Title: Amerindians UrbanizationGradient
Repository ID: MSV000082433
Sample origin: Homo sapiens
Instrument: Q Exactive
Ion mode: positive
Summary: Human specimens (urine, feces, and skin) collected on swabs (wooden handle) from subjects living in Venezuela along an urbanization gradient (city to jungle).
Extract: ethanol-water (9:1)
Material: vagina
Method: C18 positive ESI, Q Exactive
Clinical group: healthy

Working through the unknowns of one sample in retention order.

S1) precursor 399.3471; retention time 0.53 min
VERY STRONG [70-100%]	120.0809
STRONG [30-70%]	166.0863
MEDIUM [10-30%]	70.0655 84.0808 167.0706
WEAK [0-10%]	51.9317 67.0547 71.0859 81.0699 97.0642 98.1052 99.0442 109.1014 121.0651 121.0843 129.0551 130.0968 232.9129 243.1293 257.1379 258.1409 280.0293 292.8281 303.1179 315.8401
By mass alone: 130.0968 C5H12N3O+, 129.0551 C6H9O3+, 121.0651 C8H9O+, 120.0809 C8H10N+, 109.1014 C8H13+, 99.0442 C5H7O2+, 84.0808 C5H10N+, 81.0699 C6H9+, 71.0859 C5H11+, 70.0655 C4H8N+, 67.0547 C5H7+. Commonly read as 120.0809 (phenylalanine immonium), 70.0655 (proline immonium), though other structures fit.

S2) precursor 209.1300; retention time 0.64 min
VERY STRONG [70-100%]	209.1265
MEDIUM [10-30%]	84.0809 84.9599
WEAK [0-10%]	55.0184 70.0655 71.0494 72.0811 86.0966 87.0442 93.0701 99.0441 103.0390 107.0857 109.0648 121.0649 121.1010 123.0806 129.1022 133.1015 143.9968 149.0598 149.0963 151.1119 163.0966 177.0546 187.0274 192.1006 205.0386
By mass alone: 149.0963 C10H13O+, 133.1015 C10H13+, 123.0806 C8H11O+, 107.0857 C8H11+, 93.0701 C7H9+, 87.0442 C4H7O2+, 86.0966 C5H12N+, 84.0809 C5H10N+, 72.0811 C4H10N+, 71.0494 C4H7O+, 70.0655 C4H8N+, 55.0184 C3H3O+. Commonly read as 86.0966 (leucine or isoleucine immonium), 84.0809 (lysine or pipecolate immonium), 70.0655 (proline immonium), though other structures fit.

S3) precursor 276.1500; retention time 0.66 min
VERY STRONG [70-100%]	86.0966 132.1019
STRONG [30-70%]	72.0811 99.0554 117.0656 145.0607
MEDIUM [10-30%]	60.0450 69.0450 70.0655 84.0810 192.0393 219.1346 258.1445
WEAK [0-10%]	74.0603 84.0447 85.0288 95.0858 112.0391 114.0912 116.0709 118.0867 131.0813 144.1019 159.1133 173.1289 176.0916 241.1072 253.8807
By mass alone: 131.0813 C5H11N2O2+, 117.0656 C4H9N2O2+, 99.0554 C4H7N2O+, 95.0858 C7H11+, 86.0966 C5H12N+, 84.0810 C5H10N+, 74.0603 C3H8NO+, 72.0811 C4H10N+, 70.0655 C4H8N+, 69.0450 C3H5N2+, 60.0450 C2H6NO+. Commonly read as 86.0966 (leucine or isoleucine immonium), 84.0810 (lysine or pipecolate immonium), 70.0655 (proline immonium), though other structures fit.
